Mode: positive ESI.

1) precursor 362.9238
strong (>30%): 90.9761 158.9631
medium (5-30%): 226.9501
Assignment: Reads as inorganic or metal-containing ion. tR 0.6 min.

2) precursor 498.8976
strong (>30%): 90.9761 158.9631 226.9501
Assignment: Reads as salt cluster ion (C7H3O10F6Na6+). tR 0.6 min.

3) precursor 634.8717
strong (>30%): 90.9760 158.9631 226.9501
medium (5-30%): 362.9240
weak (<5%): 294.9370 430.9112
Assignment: Reads as inorganic or metal-containing ion. tR 0.6 min.

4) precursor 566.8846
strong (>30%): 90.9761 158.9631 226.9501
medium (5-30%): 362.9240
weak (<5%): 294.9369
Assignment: Reads as inorganic or metal-containing ion. tR 0.6 min.

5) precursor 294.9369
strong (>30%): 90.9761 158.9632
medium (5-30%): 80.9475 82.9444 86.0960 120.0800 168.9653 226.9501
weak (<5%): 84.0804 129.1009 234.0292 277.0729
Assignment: Reads as inorganic or metal-containing ion. tR 0.6 min.

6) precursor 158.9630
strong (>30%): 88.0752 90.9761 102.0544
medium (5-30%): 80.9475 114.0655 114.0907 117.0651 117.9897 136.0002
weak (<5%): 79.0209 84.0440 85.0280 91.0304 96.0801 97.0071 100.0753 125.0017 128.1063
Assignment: Reads as inorganic or metal-containing ion. A better scan would help confirm this. tR 0.6 min.

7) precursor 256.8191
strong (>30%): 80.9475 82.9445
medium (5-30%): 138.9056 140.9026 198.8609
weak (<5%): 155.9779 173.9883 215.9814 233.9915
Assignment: Reads as inorganic or metal-containing ion. tR 0.7 min.

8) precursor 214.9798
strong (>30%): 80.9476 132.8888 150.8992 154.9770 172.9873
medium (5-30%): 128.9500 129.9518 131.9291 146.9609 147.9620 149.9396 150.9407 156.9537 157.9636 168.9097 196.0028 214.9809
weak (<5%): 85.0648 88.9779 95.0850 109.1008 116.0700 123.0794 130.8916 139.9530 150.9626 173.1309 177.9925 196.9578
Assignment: Reads as inorganic or metal-containing ion. tR 0.7 min.

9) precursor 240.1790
strong (>30%): 89.0592 [C4H9O2+ loss of C6H17NO3] 166.1216 195.1215 [C8H19O5+ loss of C2H7N]
medium (5-30%): 107.0694 [C4H11O3+ loss of C6H15NO2] 133.0850
weak (<5%): 151.0957 [C6H15O4+ loss of C4H11NO] 177.1110 [C8H17O4+ loss of C2H9NO] 184.1320 212.1634 222.1475
Assignment: Tentatively 3,6,9,12-Tetraoxatetradecan-1-ol, CCOCCOCCOCCOCCO (C10H22O5, [M+NH4]+). Likely class: Organooxygen compounds. A better scan would help confirm this. tR 0.7 min.
Possible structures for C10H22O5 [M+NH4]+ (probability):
3,6,9,12-Tetraoxatetradecan-1-ol, CCOCCOCCOCCOCCO: 68%
none of these: 32%

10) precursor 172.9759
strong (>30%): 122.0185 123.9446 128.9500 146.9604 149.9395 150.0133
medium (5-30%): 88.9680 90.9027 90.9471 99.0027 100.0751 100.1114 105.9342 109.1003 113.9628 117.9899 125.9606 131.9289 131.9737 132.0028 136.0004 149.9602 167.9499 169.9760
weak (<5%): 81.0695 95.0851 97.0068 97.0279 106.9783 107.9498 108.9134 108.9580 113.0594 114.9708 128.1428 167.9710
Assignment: Reads as inorganic or metal-containing ion. tR 0.8 min.

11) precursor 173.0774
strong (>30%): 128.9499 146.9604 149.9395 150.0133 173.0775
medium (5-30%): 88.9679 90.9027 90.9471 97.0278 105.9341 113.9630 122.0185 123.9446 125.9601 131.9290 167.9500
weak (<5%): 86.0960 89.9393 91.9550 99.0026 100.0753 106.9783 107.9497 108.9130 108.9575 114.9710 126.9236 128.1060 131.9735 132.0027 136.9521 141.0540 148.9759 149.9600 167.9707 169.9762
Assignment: Ion formula probably C6H14NaO4+. Another ion of the same compound would help confirm this. Much of the strong signal is not assigned to this ion. tR 0.9 min.

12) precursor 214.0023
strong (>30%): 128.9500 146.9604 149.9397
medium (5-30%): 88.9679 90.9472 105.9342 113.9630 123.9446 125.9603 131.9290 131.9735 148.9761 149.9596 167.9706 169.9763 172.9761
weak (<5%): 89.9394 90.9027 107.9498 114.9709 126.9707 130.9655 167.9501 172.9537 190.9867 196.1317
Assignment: Reads as inorganic or metal-containing ion. tR 0.9 min.

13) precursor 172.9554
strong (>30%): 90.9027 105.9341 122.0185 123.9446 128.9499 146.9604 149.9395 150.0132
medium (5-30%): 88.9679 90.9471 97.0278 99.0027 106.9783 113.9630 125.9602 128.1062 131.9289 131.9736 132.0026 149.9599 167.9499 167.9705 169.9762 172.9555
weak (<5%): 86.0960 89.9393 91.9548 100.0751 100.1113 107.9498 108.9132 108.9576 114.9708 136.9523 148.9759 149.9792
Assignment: Reads as inorganic or metal-containing ion. tR 0.9 min.

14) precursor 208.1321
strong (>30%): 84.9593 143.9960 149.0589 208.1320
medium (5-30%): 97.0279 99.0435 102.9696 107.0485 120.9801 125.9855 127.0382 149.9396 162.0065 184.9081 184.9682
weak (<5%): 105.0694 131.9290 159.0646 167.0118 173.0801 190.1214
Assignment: Ion formula probably C12H18NO2+. Much of the strong signal is not assigned to this ion. tR 0.9 min.

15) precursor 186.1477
strong (>30%): 100.0751 [C5H10NO+ loss of C5H10O] 186.1478 [C10H20NO2+ (precursor)]
medium (5-30%): 84.9593 128.9500 146.9605 168.1373 [C10H18NO+ loss of H2O]
weak (<5%): 88.9679 125.0954
Assignment: Likely formula C10H19NO2 ([M+H]+, ion C10H20NO2+). tR 1.0 min.

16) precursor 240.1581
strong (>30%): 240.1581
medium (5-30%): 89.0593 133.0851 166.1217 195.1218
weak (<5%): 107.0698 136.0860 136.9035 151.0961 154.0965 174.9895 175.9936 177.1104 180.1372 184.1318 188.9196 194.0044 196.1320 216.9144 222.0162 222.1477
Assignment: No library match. Formula: undetermined. By mass alone: 166.1217 C10H16NO+, 133.0851 C6H13O3+, 89.0593 C4H9O2+. tR 1.0 min.

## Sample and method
Source given for the study: environmental samples
MS platform: Q Exactive
Preparation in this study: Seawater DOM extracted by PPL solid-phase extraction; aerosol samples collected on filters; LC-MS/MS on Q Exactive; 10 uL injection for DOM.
Setting: BEAST 2018 mesocosm experiment
Material: sea spray aerosol
Bloom: 2
Time: time point A
Dataset: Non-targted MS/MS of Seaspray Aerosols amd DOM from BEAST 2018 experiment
